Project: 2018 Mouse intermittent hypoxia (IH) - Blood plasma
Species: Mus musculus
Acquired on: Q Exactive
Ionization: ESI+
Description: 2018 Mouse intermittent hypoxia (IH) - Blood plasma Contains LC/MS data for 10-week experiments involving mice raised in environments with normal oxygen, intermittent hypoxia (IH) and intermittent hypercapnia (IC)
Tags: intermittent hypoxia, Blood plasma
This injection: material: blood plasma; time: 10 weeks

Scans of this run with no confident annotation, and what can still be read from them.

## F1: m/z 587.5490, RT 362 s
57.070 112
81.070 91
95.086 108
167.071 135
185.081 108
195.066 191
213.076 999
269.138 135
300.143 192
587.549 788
Tentative composition C36H72N2NaO2+. This ion alone may not settle the call.

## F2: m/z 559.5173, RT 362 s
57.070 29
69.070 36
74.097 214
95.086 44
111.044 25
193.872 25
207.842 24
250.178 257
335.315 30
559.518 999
Fragments with one fitting formula: 111.044 C6H7O2+, 95.086 C7H11+, 74.097 C4H12N+, 69.070 C5H9+, 57.070 C4H9+. Formula: undetermined. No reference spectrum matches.

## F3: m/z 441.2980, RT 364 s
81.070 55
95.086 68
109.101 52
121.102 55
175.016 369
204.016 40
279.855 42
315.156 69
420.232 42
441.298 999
Tentative composition C26H42NaO4+. This ion alone may not settle the call. (p = 0.69).
Peak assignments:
441.298 C26H42NaO4+ precursor
121.102 C9H13+
109.101 C8H13+
95.086 C7H11+
81.070 C6H9+

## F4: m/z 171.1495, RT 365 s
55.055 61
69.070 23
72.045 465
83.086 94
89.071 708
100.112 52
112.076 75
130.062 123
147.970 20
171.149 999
C9H19N2O+; most likely C9H18N2O as [M+H]+. No structure assigned. (p = 0.88).
Peak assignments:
171.149 C9H19N2O+ precursor
112.076 C6H10NO+ (C3H9N lost)
100.112 C6H14N+ (C3H5NO lost)
89.071 C3H9N2O+ (C6H10 lost)
83.086 C6H11+ (C3H8N2O lost)
72.045 C3H6NO+ (C6H13N lost)
55.055 C4H7+
Candidates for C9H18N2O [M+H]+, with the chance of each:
0.27 3-Cyclohexyl-1,1-dimethylurea, CN(C)C(=O)NC1CCCCC1
0.73 none of these

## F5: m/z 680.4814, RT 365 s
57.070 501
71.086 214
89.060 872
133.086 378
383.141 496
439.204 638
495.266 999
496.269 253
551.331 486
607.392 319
Tentatively Tris(2,4-di-tert-butylphenyl)phosphate, CC(C)(C)c1ccc(OP(=O)(Oc2ccc(C(C)(C)C)cc2C(C)(C)C)Oc2ccc(C(C)(C)C)cc2C(C)(C)C)c(C(C)(C)C)c1 or a related isomer (C42H63O4P, [M+NH4]+). (p = 0.53).
Peak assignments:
607.392 C38H56O4P+ (C4H11N lost)
551.331 C34H48O4P+
495.266 C30H40O4P+
439.204 C26H32O4P+
383.141 C22H24O4P+
71.086 C5H11+
57.070 C4H9+
Candidates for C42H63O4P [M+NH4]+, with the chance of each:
0.23 Tris(2,4-di-tert-butylphenyl)phosphate, CC(C)(C)c1ccc(OP(=O)(Oc2ccc(C(C)(C)C)cc2C(C)(C)C)Oc2ccc(C(C)(C)C)cc2C(C)(C)C)c(C(C)(C)C)c1
0.06 tris(3,5-ditert-butylphenyl) phosphate, CC(C)(C)c1cc(OP(=O)(Oc2cc(C(C)(C)C)cc(C(C)(C)C)c2)Oc2cc(C(C)(C)C)cc(C(C)(C)C)c2)cc(C(C)(C)C)c1
0.71 none of these

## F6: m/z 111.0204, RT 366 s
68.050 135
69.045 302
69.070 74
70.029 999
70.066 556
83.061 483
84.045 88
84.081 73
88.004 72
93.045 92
Formula: undetermined. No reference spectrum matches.

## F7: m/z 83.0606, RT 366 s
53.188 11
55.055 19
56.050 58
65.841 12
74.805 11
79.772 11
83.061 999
Composition C4H7N2+; not identified further. This scan alone may not settle the call.

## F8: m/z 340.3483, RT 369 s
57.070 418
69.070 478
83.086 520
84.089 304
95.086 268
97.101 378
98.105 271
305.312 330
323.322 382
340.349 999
Neutral losses: NH3 to 323.322, H2O + NH3 to 305.312. Fragments with one fitting formula: 97.101 C7H13+, 95.086 C7H11+, 83.086 C6H11+, 69.070 C5H9+, 57.070 C4H9+. Formula: undetermined. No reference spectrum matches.

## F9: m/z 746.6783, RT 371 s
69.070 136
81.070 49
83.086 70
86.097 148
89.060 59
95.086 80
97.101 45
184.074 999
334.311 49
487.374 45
Fragments with one fitting formula: 95.086 C7H11+, 89.060 C4H9O2+, 86.097 C5H12N+, 83.086 C6H11+, 69.070 C5H9+. Formula: undetermined. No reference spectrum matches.

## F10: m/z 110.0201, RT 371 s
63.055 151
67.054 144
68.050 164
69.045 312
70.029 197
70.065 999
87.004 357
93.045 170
Fragments with one fitting formula: 70.029 C3H4NO+. Formula: undetermined. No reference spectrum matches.

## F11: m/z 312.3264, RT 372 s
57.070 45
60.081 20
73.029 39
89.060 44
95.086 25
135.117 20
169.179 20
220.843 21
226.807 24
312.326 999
Tentative composition C20H42NO+. Possibly formed in the source.

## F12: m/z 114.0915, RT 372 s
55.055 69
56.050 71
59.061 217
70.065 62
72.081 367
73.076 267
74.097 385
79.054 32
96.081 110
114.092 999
C6H12NO+; most likely C6H11NO as [M+H]+. No structure assigned. (p = 0.86).
Peak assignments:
114.092 C6H12NO+ precursor
96.081 C6H10N+ (H2O lost)
79.054 C6H7+ (H2O + NH3 lost)
72.081 C4H10N+ (C2H2O lost)
70.065 C4H8N+ (C2H4O lost)
56.050 C3H6N+ (C3H6O lost)
55.055 C4H7+ (C2H5NO lost)

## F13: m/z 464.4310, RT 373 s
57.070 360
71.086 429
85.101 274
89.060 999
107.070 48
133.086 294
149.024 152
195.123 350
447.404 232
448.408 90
Tentatively 2-[2-[2-(2-octadecoxyethoxy)ethoxy]ethoxy]ethanol, CCCCCCCCCCCCCCCCCCOCCOCCOCCOCCO or a related isomer (C26H54O5, [M+NH4]+). Class: Organooxygen compounds. (p = 0.65).
Peak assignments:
447.404 C26H55O5+ (NH3 lost)
195.123 C8H19O5+
107.070 C4H11O3+
85.101 C6H13+
71.086 C5H11+
57.070 C4H9+
Candidates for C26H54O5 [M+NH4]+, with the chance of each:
0.65 2-[2-[2-(2-octadecoxyethoxy)ethoxy]ethoxy]ethanol, CCCCCCCCCCCCCCCCCCOCCOCCOCCOCCO
0.35 none of these

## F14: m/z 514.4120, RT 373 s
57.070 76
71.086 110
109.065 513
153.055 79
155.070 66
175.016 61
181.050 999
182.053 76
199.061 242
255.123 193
Fragments with one fitting formula: 155.070 C8H11O3+, 153.055 C8H9O3+, 109.065 C7H9O+, 71.086 C5H11+, 57.070 C4H9+. Formula: undetermined. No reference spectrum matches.

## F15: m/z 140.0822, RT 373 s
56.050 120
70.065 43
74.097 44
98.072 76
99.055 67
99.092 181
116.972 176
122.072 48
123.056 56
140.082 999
Tentative composition C6H10N3O+.
